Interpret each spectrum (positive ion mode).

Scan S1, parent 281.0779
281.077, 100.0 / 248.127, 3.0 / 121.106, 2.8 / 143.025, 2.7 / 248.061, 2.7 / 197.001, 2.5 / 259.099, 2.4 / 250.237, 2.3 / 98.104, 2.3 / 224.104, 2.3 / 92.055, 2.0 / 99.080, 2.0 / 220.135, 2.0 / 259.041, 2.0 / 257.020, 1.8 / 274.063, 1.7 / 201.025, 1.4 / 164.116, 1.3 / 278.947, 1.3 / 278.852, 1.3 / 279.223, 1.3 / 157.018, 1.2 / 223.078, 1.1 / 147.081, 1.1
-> Best ion formula, uncertain: C15H14NaO4+. May be an in-source fragment. Elutes at 324 s.

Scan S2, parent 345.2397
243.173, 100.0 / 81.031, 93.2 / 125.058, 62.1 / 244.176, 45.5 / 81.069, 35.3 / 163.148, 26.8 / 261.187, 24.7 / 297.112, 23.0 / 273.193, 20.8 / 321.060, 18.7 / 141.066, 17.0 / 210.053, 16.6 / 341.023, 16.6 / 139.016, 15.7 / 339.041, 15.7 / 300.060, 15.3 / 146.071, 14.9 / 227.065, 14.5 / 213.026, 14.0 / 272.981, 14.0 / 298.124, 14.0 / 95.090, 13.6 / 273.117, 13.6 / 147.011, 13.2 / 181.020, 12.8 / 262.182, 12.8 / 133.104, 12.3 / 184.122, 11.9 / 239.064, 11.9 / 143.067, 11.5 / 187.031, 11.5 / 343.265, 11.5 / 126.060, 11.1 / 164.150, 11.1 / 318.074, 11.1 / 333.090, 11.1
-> Best ion formula, uncertain: C20H34NaO3+. Elutes at 325 s.

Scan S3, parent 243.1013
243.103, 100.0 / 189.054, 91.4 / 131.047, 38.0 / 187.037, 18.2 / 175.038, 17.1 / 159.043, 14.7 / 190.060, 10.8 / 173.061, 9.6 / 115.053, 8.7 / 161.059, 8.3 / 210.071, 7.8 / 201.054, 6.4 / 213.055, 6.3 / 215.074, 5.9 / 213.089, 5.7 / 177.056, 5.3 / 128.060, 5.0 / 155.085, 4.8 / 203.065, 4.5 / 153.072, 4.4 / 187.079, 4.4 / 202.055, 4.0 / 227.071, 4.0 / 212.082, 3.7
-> Ion formula C15H15O3+; adduct and structure open. This scan alone may not settle the call. Elutes at 326 s.
Peaks: 243.103 precursor; 227.071 C14H11O3+; 213.055 C13H9O3+; 201.054 C12H9O3+; 189.054 C11H9O3+; 175.038 C10H7O3+; 161.059 C10H9O2+; 155.085 C12H11+

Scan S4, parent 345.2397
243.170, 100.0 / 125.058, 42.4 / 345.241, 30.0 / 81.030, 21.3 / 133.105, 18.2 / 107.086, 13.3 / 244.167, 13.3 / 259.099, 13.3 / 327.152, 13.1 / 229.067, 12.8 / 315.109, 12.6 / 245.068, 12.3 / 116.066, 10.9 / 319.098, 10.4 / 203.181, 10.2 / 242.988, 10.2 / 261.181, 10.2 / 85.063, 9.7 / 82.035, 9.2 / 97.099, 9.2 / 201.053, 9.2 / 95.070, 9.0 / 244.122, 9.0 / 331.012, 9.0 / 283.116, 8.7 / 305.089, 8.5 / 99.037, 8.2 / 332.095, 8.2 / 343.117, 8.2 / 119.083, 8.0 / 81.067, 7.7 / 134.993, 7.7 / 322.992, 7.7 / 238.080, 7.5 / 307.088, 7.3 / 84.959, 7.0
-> Best ion formula, uncertain: C20H34NaO3+. This scan alone may not settle the call. Elutes at 326 s.

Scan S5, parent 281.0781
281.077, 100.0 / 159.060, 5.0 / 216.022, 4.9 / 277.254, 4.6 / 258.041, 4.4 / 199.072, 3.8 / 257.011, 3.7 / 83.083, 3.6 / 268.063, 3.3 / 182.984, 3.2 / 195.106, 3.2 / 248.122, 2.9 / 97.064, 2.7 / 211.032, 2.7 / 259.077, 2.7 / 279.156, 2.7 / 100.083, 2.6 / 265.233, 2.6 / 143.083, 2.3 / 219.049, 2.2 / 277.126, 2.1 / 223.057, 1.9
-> Ion formula C15H14NaO4+; adduct and structure open. This ion alone may not settle the call. Elutes at 326 s.

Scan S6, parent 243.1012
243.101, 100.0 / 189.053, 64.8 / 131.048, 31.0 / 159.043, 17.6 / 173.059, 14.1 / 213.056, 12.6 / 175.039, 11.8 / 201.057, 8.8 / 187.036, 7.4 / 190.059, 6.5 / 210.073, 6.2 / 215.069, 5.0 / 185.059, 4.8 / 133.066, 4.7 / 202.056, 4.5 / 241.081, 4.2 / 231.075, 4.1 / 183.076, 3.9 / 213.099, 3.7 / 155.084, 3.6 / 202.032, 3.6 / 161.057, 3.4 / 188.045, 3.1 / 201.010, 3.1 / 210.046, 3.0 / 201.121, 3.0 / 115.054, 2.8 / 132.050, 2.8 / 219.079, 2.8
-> Ion formula C15H15O3+; adduct and structure open. This scan alone may not settle the call. Elutes at 327 s.

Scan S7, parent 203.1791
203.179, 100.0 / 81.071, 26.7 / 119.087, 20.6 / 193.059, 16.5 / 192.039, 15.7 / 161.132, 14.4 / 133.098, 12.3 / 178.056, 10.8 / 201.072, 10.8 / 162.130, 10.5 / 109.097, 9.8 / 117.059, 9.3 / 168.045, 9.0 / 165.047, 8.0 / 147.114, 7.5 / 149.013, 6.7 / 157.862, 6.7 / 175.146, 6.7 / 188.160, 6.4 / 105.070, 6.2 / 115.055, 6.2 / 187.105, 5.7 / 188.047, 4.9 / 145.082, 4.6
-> Ion formula C15H23+; adduct and structure open. This scan alone may not settle the call. Elutes at 330 s.

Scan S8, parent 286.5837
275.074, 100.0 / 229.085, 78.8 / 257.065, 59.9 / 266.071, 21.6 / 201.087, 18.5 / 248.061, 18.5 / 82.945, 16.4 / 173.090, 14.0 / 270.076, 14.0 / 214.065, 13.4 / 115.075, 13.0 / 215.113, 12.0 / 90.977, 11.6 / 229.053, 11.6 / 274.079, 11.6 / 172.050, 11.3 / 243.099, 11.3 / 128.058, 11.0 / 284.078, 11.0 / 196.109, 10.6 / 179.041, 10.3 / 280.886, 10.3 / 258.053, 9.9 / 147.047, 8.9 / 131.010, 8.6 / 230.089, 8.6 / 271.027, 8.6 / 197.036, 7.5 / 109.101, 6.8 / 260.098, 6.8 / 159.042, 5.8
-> Formula: undetermined. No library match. Elutes at 331 s.

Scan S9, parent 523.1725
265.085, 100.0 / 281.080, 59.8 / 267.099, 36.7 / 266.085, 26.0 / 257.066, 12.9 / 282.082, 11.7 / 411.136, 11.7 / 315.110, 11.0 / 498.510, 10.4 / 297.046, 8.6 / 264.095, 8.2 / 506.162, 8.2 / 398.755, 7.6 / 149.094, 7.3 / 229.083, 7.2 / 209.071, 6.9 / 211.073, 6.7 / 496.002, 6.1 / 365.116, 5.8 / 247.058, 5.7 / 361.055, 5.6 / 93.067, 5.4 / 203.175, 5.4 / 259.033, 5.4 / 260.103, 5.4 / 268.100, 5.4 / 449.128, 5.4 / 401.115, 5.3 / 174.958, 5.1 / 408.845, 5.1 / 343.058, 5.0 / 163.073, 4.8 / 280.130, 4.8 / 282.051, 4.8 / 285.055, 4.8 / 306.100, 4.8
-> C30H28NaO7+; most likely C30H28O7 as [M+Na]+. No structure assigned. This scan alone may not settle the call. Elutes at 332 s.
Peaks: 267.099 C15H16NaO3+; 265.085 C17H13O3+; 257.066 C11H13O7+; 247.058 C11H12NaO5+; 229.083 C12H14NaO3+; 211.073 C12H12NaO2+; 163.073 C8H12NaO2+; 149.094 C8H14NaO+

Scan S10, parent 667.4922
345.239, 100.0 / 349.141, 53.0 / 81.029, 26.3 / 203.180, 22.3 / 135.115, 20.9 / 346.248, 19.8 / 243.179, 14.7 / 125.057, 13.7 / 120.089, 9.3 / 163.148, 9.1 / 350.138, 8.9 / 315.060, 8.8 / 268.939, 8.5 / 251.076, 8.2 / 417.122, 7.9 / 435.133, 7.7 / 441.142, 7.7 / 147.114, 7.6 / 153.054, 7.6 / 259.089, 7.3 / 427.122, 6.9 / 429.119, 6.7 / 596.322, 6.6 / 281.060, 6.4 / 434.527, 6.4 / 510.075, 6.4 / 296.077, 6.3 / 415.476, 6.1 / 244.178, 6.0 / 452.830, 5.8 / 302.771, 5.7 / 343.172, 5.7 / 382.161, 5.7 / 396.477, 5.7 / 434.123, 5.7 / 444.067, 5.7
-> Fragments with one fitting formula: 163.148 C12H19+. Formula: undetermined. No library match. Elutes at 332 s.

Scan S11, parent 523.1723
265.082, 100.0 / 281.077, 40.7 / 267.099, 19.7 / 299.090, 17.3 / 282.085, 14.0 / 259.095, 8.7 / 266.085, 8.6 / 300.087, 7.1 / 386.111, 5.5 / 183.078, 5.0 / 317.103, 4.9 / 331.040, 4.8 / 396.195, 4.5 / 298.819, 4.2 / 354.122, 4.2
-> C30H28NaO7+; most likely C30H28O7 as [M+Na]+. No structure assigned. This scan alone may not settle the call. Elutes at 333 s.
Peaks: 317.103 C17H17O6+; 282.085 C15H15NaO4+•; 281.077 C15H14NaO4+; 267.099 C15H16NaO3+; 265.082 C15H14NaO3+; 183.078 C11H12NaO+

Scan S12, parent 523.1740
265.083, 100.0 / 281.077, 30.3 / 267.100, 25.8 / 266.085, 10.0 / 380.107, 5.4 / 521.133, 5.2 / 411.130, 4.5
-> C30H28NaO7+; most likely C30H28O7 as [M+Na]+. No structure assigned. This scan alone may not settle the call. Elutes at 334 s.
Peaks: 281.077 C15H14NaO4+; 265.083 C15H14NaO3+

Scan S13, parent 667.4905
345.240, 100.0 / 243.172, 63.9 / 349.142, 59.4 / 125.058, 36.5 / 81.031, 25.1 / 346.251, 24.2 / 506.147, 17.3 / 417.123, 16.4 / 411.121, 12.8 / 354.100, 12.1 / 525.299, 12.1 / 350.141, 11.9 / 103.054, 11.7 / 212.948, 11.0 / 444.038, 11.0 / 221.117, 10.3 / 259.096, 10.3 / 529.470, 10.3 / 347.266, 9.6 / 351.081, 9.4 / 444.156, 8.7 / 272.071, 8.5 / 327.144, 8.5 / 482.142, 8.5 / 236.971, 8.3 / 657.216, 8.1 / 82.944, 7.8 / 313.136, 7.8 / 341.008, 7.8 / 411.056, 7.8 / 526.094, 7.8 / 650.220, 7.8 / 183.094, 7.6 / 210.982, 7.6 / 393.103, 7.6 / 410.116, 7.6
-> Best ion formula, uncertain: C40H68NaO6+. Elutes at 334 s.
Peaks: 346.251 C22H34O3+•; 345.240 C20H34NaO3+; 259.096 C15H15O4+; 243.172 C15H24NaO+; 221.117 C13H17O3+; 125.058 C5H10NaO2+; 103.054 C8H7+; 81.031 C3H6NaO+

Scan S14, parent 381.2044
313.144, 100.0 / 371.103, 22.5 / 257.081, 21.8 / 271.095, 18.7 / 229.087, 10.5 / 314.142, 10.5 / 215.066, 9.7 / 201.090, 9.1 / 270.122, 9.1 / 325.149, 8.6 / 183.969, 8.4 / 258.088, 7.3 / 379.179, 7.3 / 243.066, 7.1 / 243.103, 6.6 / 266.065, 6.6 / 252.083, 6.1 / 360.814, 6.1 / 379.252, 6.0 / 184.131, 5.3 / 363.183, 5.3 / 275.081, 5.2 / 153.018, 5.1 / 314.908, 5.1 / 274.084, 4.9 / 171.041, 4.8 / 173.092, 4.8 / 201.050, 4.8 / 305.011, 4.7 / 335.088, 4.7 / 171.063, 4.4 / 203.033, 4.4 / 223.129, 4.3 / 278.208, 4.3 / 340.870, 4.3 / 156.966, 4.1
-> Best ion formula, uncertain: C24H29O4+. This scan alone may not settle the call. Elutes at 335 s.
Peaks: 313.144 C19H21O4+; 271.095 C16H15O4+; 257.081 C15H13O4+; 243.103 C15H15O3+; 243.066 C14H11O4+; 229.087 C14H13O3+; 203.033 C11H7O4+; 201.090 C13H13O2+; 153.018 C7H5O4+

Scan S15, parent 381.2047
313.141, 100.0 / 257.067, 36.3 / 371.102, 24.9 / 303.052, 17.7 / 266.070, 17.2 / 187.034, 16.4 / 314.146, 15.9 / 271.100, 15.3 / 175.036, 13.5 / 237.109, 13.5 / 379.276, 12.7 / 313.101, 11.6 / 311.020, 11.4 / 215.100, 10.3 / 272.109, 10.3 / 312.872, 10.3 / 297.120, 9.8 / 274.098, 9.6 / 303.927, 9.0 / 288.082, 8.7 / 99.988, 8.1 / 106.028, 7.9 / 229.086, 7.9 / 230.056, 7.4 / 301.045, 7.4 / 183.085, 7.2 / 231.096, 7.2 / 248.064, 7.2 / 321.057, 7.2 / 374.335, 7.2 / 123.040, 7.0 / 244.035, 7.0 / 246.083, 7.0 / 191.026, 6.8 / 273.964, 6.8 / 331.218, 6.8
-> Best ion formula, uncertain: C24H29O4+. This scan alone may not settle the call. Much of the strong signal is not assigned to this ion. Elutes at 336 s.

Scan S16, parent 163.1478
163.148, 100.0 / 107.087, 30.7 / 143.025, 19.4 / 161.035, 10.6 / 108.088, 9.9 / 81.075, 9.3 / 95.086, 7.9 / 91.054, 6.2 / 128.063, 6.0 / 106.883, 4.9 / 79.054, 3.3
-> Ion formula C12H19+; adduct and structure open. This scan alone may not settle the call. Elutes at 338 s.

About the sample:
Instrument: maXis 4G
Study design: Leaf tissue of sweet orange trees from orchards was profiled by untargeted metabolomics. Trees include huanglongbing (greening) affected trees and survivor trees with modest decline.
This injection: method: maXis 4G LC-MS; run type: blank
Study: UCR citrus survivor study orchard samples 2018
